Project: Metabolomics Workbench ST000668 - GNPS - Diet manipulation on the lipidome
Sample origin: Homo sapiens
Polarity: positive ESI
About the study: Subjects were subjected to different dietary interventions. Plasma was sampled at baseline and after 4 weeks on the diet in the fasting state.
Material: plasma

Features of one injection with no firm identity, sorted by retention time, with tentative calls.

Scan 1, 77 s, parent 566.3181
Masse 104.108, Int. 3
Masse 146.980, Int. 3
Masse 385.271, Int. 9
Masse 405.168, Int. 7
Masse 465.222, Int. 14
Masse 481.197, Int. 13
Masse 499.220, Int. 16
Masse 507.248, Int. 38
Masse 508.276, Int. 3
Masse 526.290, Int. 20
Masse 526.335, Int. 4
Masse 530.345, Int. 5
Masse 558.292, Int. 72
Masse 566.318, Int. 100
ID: Composition C28H50NNaO7P+; not identified further.

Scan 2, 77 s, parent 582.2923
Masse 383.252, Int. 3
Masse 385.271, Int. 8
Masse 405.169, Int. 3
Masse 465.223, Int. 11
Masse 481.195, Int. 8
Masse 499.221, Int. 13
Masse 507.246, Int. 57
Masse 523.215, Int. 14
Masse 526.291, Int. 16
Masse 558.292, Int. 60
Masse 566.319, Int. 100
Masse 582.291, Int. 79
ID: Composition C28H50KNO7P+; not identified further. Another ion of the same compound would help confirm this.

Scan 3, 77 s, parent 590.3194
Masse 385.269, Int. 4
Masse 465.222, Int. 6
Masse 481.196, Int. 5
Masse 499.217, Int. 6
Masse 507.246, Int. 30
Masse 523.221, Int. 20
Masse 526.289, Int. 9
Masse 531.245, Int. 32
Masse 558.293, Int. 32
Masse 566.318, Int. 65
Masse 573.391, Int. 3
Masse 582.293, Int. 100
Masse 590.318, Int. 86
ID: Best ion formula, uncertain: C30H50NNaO7P+.
